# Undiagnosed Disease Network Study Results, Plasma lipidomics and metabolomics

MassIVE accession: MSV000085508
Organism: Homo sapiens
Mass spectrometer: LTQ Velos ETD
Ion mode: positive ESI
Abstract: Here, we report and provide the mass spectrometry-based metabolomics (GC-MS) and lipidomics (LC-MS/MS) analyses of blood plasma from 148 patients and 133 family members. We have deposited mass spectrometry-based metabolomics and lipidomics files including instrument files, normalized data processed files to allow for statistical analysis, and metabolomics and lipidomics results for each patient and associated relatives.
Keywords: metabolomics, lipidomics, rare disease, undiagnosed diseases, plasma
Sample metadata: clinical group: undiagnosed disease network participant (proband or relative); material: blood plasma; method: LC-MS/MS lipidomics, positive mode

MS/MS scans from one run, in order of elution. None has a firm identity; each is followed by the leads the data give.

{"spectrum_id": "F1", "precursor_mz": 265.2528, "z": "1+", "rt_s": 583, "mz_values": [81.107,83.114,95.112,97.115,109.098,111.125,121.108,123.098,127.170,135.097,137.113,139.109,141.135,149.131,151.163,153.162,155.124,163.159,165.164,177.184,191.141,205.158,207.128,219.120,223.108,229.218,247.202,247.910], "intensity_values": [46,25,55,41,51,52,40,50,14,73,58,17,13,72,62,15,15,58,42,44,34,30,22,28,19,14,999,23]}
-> Composition C18H33O+; not identified further. This scan alone may not settle the call. Much of the strong signal is not assigned to this ion.

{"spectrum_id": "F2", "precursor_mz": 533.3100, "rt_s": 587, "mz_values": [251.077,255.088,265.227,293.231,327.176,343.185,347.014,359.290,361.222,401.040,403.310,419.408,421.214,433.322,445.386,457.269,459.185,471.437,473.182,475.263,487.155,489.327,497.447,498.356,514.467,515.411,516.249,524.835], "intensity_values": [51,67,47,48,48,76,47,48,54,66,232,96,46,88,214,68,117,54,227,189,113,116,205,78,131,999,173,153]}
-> Ion formula probably C30H45O8+. This scan alone may not settle the call.

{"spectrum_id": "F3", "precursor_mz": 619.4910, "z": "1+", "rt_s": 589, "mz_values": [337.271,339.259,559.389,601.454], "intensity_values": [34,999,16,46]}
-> Ion formula probably C36H68NaO6+. This scan alone may not settle the call.

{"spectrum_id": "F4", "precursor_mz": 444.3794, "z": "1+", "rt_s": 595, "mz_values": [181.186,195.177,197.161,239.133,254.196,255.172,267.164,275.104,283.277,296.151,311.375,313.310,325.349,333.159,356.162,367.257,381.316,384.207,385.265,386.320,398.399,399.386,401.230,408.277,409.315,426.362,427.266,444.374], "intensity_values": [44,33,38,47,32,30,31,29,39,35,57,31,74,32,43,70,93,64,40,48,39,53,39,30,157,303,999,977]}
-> Likely siloxane background ion. This scan alone may not settle the call. Confidence 0.93.

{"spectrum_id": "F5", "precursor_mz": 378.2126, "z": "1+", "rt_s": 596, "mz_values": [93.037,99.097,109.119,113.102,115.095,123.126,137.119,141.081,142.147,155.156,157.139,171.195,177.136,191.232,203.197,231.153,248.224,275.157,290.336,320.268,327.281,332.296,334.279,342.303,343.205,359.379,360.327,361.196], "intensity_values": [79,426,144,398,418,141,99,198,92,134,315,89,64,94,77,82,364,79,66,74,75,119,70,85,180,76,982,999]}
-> Ion formula probably C17H32NO8+. This scan alone may not settle the call.

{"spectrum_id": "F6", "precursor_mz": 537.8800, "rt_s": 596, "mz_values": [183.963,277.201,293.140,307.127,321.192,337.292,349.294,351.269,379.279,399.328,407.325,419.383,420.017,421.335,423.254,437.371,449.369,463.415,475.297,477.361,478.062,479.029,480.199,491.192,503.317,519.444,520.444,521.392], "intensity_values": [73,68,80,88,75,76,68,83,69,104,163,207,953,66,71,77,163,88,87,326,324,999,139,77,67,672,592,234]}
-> Likely inorganic or metal-containing ion. This scan alone may not settle the call. Confidence 0.78.

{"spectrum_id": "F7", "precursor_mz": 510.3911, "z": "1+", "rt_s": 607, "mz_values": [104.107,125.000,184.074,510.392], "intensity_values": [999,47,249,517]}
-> Likely the lipid LPC O-18:0 (C26H56NO6P, [M+H]+). Confidence 0.76.
Annotated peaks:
  510.392 = precursor
  184.074 = C5H15NO4P+
  125.000 = C2H6O4P+
  104.107 = C5H14NO+

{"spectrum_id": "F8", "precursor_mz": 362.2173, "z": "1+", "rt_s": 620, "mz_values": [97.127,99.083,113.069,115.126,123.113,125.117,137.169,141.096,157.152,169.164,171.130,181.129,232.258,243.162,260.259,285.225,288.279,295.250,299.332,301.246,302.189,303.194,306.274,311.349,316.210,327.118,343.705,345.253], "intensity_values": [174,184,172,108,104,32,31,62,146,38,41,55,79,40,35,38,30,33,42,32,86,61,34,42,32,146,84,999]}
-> Composition C17H32NO7+; not identified further. This scan alone may not settle the call.

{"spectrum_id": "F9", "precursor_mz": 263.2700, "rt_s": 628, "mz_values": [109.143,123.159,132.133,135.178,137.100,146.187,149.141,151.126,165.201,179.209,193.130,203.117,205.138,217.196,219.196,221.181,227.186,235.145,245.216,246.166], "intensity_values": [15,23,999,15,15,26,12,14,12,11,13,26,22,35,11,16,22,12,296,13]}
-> Ion formula probably C14H35N2O2+. This scan alone may not settle the call. Much of the strong signal is not assigned to this ion.

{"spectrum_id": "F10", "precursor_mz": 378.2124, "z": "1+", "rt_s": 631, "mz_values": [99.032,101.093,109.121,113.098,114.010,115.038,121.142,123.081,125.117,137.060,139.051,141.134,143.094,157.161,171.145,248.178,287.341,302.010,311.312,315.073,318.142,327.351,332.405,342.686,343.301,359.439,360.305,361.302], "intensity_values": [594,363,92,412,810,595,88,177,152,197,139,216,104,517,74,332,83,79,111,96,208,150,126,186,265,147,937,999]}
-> Low-mass fragments fit 137.060 C8H9O2+, 123.081 C8H11O+.

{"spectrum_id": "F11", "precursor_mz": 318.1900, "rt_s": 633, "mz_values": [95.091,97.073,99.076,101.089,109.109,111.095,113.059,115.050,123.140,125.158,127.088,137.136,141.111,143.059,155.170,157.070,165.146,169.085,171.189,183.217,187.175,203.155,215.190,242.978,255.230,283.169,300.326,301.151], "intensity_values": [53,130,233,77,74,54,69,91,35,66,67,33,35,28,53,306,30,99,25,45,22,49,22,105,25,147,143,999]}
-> Composition C15H28NO6+; not identified further. This scan alone may not settle the call.

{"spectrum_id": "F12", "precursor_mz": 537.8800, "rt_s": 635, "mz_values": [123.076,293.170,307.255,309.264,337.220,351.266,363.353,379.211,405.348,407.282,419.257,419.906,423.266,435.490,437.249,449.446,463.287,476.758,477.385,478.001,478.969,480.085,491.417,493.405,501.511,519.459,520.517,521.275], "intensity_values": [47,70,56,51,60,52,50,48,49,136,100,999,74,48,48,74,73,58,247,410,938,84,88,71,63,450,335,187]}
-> Likely inorganic or metal-containing ion. This scan alone may not settle the call. Confidence 0.77.

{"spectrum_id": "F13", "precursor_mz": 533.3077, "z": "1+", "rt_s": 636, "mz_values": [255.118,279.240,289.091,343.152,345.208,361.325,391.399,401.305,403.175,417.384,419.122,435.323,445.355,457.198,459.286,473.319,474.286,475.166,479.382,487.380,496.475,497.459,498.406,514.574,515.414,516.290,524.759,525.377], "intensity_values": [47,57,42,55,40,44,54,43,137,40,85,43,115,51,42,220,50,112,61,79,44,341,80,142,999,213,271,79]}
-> Ion formula probably C30H45O8+. This scan alone may not settle the call.

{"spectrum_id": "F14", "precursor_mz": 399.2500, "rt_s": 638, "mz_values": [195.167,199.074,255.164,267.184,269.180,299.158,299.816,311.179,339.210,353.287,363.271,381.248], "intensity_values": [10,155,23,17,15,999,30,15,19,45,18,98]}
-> Composition C18H40O7P+; not identified further. This scan alone may not settle the call. Much of the strong signal is not assigned to this ion.

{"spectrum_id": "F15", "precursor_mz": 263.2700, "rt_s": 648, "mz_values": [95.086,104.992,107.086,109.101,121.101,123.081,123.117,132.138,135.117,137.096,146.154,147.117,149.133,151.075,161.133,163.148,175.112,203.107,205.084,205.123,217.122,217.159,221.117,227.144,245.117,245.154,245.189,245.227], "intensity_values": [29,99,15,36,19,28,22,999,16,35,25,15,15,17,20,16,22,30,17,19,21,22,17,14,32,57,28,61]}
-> Ion formula probably C14H35N2O2+. Confidence 0.74.
Annotated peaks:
  132.138 = C7H18NO+ loss of C7H17NO

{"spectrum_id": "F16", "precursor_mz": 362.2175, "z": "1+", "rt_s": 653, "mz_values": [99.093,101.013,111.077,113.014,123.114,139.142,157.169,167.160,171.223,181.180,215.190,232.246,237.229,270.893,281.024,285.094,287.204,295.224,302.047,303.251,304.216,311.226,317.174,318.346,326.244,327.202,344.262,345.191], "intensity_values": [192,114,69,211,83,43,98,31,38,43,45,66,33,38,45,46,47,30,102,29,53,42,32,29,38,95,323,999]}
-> Ion C17H32NO7+, likely [M+NH4]+ of C17H28O7; structure open. This scan alone may not settle the call. Confidence 0.73.
Annotated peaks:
  345.191 = C17H29O7+ loss of NH3

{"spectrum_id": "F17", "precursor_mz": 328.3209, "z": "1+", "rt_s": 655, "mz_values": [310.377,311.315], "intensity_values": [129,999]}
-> Composition C20H42NO2+; not identified further. Much of the strong signal is not assigned to this ion.

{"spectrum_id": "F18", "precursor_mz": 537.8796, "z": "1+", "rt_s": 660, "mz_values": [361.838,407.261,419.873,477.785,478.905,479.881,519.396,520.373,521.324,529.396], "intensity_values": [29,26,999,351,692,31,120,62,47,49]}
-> Likely inorganic or metal-containing ion. Confidence 0.65.

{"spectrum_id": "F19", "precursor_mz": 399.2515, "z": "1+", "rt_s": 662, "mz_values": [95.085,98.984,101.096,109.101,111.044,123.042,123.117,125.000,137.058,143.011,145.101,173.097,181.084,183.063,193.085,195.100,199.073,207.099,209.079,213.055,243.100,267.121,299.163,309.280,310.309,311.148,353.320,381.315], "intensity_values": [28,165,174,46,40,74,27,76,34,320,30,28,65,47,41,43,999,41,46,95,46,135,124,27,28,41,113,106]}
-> [M+H]+ of C18H39O7P; probably Tri(butoxyethyl)phosphate, CCCCOCCOP(=O)(OCCOCCCC)OCCOCCCC or a near isomer. Likely class: Organic phosphoric acids and derivatives. Confidence 0.86.
Annotated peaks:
  299.163 = C12H28O6P+ loss of C6H12O
  243.100 = C8H20O6P+ loss of C10H20O
  199.073 = C6H16O5P+
  143.011 = C2H8O5P+
  125.000 = C2H6O4P+
  111.044 = C6H7O2+
  109.101 = C8H13+
  101.096 = C6H13O+
  98.984 = H4O4P+
Structure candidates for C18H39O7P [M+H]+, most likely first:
  Tri(butoxyethyl)phosphate, CCCCOCCOP(=O)(OCCOCCCC)OCCOCCCC 41%
  something else 59%
